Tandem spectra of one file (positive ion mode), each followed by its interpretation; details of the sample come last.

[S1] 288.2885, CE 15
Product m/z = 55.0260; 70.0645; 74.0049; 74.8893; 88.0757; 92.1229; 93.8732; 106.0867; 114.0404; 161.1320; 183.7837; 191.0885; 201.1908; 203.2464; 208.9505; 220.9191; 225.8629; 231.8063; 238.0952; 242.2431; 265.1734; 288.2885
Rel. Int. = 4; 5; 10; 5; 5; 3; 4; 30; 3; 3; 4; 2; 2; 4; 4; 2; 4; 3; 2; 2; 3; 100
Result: Best ion formula, uncertain: C17H38NO2+. Retention time: 7.3 min.

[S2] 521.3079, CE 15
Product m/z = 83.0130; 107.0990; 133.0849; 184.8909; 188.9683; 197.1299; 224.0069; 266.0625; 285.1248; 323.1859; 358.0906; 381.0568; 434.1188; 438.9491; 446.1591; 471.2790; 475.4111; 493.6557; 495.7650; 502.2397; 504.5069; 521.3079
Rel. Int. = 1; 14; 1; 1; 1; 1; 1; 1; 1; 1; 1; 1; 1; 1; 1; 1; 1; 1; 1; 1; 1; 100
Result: Likely multiply charged ion. Another ion of the same compound would help confirm this. Retention time: 7.2 min.

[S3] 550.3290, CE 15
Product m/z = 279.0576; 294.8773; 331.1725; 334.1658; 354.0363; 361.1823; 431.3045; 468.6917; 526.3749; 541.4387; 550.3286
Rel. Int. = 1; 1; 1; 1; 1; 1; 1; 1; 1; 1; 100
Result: Likely multiply charged ion. Another ion of the same compound would help confirm this. The spectrum may be mixed. Retention time: 7.3 min.

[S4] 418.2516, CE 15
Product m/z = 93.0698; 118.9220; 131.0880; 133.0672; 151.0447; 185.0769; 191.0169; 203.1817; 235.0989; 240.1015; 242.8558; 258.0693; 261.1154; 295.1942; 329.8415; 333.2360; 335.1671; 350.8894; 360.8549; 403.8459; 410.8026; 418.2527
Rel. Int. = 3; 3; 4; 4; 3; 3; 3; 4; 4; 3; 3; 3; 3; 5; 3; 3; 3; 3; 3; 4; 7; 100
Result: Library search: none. No formula scored well. Retention time: 7.4 min.

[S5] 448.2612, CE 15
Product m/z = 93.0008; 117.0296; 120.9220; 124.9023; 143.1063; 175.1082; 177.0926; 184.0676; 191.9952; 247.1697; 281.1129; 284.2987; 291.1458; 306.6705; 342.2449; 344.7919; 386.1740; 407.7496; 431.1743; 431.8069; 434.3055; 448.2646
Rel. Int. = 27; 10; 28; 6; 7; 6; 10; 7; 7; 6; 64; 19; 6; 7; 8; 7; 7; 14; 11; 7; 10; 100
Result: Likely multiply charged ion. Another ion of the same compound would help confirm this. Retention time: 7.0 min.

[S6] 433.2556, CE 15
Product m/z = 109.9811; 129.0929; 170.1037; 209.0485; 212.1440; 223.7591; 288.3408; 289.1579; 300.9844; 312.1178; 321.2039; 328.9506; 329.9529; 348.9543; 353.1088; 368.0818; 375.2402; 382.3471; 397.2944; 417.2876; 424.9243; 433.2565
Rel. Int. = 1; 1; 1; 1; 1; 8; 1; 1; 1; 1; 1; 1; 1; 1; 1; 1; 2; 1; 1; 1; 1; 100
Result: Likely multiply charged ion. Another ion of the same compound would help confirm this. Retention time: 7.1 min.

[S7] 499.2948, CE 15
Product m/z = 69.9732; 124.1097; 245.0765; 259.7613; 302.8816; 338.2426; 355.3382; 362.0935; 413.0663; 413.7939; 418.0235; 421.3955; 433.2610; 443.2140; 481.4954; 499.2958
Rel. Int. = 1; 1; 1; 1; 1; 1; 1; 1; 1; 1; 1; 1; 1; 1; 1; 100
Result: Likely multiply charged ion. Another ion of the same compound would help confirm this. Retention time: 7.1 min.

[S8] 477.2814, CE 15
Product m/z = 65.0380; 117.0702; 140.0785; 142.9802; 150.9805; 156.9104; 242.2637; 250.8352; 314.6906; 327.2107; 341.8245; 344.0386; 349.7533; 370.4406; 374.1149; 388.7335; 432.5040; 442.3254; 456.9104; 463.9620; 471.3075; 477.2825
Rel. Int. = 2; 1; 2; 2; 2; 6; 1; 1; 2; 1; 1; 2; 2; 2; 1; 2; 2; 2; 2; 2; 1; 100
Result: Likely multiply charged ion. Another ion of the same compound would help confirm this. Retention time: 7.1 min.

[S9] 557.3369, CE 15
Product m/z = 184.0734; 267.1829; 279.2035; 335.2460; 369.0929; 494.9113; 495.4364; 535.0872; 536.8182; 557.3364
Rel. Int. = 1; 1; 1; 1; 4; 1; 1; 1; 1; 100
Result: Likely multiply charged ion. Another ion of the same compound would help confirm this. Retention time: 7.5 min.

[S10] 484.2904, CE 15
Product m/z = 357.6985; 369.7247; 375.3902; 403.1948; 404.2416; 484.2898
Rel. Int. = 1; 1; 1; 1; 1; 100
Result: Likely multiply charged ion. Another ion of the same compound would help confirm this. Retention time: 7.3 min.

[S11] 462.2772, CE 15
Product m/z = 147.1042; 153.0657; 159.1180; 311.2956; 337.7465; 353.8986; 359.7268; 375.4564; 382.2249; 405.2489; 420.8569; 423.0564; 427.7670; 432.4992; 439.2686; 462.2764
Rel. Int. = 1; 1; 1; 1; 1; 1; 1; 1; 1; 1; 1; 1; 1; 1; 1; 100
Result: Likely multiply charged ion. Another ion of the same compound would help confirm this. The spectrum may be mixed. Retention time: 7.3 min.

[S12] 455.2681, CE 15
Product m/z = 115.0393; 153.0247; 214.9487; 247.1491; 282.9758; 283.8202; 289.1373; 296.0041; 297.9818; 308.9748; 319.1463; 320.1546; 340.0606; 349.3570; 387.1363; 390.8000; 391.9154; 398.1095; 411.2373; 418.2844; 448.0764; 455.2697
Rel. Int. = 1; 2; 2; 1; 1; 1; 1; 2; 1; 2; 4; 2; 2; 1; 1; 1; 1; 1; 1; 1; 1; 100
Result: Likely multiply charged ion. Another ion of the same compound would help confirm this. The spectrum may be mixed. Retention time: 7.1 min.

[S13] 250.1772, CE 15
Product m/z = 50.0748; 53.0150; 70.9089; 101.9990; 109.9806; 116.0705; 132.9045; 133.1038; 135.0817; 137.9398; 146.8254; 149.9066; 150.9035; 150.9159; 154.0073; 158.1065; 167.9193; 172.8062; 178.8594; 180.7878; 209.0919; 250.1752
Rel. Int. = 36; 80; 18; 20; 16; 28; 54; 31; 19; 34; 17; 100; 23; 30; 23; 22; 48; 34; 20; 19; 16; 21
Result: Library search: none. No formula scored well. Retention time: 7.4 min.

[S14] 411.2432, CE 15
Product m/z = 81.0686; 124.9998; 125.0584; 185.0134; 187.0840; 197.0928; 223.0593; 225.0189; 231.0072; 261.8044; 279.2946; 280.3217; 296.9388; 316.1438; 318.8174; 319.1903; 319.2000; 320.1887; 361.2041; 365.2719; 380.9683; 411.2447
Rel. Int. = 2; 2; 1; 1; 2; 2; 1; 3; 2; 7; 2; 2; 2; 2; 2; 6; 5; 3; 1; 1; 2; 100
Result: Likely multiply charged ion. Another ion of the same compound would help confirm this. Retention time: 7.1 min.

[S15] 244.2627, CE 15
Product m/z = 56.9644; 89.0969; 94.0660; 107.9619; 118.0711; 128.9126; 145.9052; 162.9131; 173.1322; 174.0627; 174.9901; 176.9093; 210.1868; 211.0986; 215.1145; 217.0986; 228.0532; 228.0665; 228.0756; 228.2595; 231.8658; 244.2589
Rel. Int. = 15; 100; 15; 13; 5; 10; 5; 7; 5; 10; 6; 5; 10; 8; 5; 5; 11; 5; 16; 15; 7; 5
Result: Best ion formula, uncertain: C15H34NO+. Retention time: 7.4 min.

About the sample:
Instrument: Waters SYNAPT G2-S
